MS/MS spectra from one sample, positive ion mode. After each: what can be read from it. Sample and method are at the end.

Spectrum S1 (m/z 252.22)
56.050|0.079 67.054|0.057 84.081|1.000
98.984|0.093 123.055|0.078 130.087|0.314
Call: Formula: undetermined. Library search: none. Observed at 1026 s.

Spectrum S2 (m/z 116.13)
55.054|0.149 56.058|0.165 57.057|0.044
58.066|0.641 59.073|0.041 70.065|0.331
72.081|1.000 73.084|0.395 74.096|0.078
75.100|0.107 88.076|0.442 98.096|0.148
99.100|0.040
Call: Small ions: 74.096 C4H12N+, 72.081 C4H10N+, 58.066 C3H8N+. Formula: undetermined. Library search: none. Observed at 1019 s.

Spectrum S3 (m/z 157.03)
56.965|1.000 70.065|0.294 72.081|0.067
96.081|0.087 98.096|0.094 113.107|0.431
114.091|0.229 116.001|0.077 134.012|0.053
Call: Formula: undetermined. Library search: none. Observed at 1009 s.

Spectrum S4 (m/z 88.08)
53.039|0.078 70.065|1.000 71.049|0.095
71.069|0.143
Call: Formula: undetermined. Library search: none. Observed at 1017 s.

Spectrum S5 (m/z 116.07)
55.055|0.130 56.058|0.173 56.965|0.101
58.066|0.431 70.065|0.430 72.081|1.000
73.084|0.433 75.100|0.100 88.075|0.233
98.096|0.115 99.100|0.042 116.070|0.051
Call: Small ions: 88.075 C4H10NO+, 72.081 C4H10N+, 70.065 C4H8N+, 58.066 C3H8N+, 55.055 C4H7+. Commonly read as 70.065 (proline immonium), though other structures fit. Formula: undetermined. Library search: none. Observed at 1014 s.

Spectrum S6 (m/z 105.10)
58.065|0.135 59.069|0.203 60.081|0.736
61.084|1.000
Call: Formula: undetermined. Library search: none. Observed at 1011 s.

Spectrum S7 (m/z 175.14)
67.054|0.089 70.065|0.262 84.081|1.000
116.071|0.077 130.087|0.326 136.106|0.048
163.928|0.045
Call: Formula: undetermined. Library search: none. Observed at 1007 s.

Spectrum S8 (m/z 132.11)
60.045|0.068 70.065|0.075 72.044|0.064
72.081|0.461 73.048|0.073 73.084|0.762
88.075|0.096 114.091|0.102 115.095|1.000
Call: Formula: undetermined. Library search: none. Observed at 1007 s.

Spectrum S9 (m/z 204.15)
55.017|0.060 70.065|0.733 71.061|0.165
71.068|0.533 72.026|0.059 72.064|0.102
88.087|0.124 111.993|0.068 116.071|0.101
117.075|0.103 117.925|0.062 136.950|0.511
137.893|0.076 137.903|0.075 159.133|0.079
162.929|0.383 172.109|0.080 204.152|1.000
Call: Small ions: 71.061 C3H7N2+, 70.065 C4H8N+. Commonly read as 70.065 (proline immonium), though other structures fit. Formula: undetermined. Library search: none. Observed at 1021 s.

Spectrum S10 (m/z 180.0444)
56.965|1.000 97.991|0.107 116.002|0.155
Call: Probably not a sample metabolite as such: calcium adduct ion, CaC6H10N3O+. Observed at 1020 s.

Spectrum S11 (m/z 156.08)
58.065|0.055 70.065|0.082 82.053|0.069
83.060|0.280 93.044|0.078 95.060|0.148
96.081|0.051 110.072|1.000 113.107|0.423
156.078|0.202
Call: Formula: undetermined. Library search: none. Observed at 1015 s.

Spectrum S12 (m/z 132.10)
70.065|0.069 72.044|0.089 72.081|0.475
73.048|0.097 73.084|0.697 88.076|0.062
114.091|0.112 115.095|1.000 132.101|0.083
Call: Small ions: 88.076 C4H10NO+, 72.044 C3H6NO+, 70.065 C4H8N+. Formula: undetermined. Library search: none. Observed at 1018 s.

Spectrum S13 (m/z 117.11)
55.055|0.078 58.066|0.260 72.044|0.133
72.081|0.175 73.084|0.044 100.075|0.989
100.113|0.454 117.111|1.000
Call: Formula: undetermined. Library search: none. Observed at 1027 s.

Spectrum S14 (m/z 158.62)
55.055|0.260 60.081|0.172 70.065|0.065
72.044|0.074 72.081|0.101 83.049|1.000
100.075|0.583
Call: Formula: undetermined. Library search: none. Observed at 1008 s.

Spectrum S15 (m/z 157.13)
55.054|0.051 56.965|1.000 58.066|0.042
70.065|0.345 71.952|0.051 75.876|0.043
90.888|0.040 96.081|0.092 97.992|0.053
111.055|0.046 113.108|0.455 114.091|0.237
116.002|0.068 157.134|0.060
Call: Formula: undetermined. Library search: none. Observed at 1016 s.

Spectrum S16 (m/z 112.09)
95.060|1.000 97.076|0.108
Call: Formula: undetermined. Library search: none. Observed at 1028 s.

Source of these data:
Organism: Homo sapiens
Instrument: Q Exactive
This injection: method: pHILIC, Q Exactive, positive mode MS/MS; clinical group: resistant hypertension patients; smoking: ExSmoker; material: urine; extract: chloroform/methanol/water (1:3:1)
Project: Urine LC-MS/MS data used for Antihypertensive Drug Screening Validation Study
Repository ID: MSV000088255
